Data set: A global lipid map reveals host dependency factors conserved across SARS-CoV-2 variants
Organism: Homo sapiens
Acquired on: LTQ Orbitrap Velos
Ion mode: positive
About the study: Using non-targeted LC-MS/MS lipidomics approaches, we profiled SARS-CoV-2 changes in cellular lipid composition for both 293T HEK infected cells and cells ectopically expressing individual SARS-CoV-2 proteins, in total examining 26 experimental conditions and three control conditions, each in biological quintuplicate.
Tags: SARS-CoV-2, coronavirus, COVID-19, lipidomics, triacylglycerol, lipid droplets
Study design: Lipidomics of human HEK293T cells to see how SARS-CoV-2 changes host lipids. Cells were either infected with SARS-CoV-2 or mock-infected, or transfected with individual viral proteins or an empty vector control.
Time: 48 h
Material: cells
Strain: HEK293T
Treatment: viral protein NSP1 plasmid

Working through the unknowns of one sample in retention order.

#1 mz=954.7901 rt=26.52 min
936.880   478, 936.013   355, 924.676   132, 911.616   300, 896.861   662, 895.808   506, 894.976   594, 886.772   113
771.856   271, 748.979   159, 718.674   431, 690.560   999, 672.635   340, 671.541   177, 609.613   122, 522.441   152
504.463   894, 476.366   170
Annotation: Ion formula probably C56H109NO8P+. Another ion of the same compound would help confirm this.

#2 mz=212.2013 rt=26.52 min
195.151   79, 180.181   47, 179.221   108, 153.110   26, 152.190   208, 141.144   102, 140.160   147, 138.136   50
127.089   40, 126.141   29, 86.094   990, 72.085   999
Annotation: Ion formula probably C13H26NO+. This scan alone may not settle the call. Much of the strong signal is not assigned to this ion.

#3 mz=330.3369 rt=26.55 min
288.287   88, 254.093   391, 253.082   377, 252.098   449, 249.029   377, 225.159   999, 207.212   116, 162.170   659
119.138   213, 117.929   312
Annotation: Ion formula probably C20H44NO2+. Much of the strong signal is not assigned to this ion.

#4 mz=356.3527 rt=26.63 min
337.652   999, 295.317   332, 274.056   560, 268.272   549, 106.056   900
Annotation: The ion is C22H46NO2+.

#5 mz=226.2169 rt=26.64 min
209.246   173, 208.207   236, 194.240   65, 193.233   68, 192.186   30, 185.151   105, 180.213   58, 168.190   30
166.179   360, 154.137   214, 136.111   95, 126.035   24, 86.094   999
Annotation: The ion is C14H28NO+. This scan alone may not settle the call. Much of the strong signal is not assigned to this ion.

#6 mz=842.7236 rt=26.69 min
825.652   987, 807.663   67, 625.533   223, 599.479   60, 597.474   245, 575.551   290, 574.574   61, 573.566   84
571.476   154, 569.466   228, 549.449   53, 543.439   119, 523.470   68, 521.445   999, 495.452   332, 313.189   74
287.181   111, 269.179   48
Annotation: The ion is C53H96NO6+.

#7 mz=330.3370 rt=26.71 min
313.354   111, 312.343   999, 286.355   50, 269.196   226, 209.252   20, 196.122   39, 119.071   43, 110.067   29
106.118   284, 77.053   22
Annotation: Ion formula probably C20H44NO2+. Much of the strong signal is not assigned to this ion.

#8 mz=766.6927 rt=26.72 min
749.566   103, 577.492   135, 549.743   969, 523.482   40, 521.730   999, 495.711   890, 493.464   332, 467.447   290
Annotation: Ion formula probably C47H92NO6+. This scan alone may not settle the call. Much of the strong signal is not assigned to this ion.

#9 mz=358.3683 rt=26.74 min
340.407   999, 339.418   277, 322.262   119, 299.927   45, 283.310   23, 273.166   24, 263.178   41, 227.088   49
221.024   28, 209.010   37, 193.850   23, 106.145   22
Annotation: Ion formula probably C22H48NO2+.

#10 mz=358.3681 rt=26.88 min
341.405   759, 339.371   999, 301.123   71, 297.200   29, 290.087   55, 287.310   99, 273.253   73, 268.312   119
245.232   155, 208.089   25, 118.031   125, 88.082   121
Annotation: Ion formula probably C22H48NO2+. Much of the strong signal is not assigned to this ion.

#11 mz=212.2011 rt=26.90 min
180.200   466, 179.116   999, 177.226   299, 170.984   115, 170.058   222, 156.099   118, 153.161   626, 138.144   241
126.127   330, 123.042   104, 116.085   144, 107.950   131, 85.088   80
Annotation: C13H26NO+; most likely C13H25NO as [M+H]+. No structure assigned. Much of the strong signal is not assigned to this ion.

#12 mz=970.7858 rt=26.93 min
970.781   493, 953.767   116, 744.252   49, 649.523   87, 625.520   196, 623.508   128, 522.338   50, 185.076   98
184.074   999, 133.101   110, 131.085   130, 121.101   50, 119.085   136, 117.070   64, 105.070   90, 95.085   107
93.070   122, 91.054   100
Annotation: By mass alone: 133.101 C10H13+, 131.085 C10H11+, 121.101 C9H13+, 119.085 C9H11+, 117.070 C9H9+, 105.070 C8H9+, 95.085 C7H11+, 93.070 C7H9+, 91.054 C7H7+. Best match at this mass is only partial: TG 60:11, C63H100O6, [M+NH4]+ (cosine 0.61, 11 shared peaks).

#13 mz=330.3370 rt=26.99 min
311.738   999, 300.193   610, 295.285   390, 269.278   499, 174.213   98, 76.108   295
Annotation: Ion formula probably C20H44NO2+. Much of the strong signal is not assigned to this ion.

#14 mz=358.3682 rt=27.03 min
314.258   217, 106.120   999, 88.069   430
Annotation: The ion is C22H48NO2+.

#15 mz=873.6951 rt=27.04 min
873.695   999 C55H94NaO6+ precursor, 645.486   127 C41H66NaO4+, 623.504   57 C41H67O4+, 617.455   124 C39H62NaO4+, 595.473   64, 545.455   89 C33H62NaO4+, 523.473   137 C33H63O4+, 351.230   72 C22H32NaO2+
239.237   8 C16H31O+, 211.206   13 C14H27O+, 184.074   6, 123.117   8 C9H15+, 109.101   12 C8H13+, 105.070   5, 97.082   7, 97.076   45
95.086   16 C7H11+
Annotation: Ion formula probably C55H94NaO6+.

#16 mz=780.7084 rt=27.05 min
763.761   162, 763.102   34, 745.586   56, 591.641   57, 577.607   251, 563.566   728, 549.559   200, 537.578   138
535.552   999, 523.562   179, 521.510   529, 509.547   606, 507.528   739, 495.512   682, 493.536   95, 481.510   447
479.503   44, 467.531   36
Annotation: The ion is C48H94NO6+. This scan alone may not settle the call.

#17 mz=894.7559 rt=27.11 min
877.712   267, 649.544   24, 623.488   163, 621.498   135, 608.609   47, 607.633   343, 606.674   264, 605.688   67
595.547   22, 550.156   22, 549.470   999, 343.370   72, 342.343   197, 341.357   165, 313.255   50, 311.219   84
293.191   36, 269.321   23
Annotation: The ion is C57H100NO6+.

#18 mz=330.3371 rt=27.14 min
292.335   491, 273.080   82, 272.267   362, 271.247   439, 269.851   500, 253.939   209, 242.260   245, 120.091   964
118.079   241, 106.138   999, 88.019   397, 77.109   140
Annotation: Ion formula probably C20H44NO2+. Much of the strong signal is not assigned to this ion.

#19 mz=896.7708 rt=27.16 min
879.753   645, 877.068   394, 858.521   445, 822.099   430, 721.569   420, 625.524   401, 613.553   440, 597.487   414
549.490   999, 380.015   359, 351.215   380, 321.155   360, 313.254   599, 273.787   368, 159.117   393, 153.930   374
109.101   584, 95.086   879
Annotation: C57H102NO6+; most likely C57H98O6 as [M+NH4]+. No structure assigned.

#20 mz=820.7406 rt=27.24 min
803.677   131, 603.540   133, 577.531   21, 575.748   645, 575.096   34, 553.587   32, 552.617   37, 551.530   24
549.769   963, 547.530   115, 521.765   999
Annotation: Ion formula probably C51H98NO6+. This scan alone may not settle the call. Much of the strong signal is not assigned to this ion.

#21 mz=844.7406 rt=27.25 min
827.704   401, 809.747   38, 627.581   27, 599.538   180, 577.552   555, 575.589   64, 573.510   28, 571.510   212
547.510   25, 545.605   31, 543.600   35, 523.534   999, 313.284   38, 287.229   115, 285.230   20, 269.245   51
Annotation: Ion formula probably C53H98NO6+.

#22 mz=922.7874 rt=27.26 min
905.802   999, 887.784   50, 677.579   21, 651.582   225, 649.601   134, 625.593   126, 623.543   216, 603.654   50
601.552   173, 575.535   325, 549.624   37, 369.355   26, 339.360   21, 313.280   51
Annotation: Ion formula probably C59H104NO6+.

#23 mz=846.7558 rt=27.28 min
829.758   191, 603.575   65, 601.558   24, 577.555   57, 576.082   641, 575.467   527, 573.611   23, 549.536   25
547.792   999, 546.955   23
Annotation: Ion formula probably C53H100NO6+. Much of the strong signal is not assigned to this ion.

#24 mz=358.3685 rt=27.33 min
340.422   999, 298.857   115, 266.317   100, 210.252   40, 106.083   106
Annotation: Ion formula probably C22H48NO2+.

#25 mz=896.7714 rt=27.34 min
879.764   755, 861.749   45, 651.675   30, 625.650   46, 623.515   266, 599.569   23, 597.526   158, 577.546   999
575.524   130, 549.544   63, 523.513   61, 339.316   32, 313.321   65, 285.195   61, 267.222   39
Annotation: Ion formula probably C57H102NO6+.
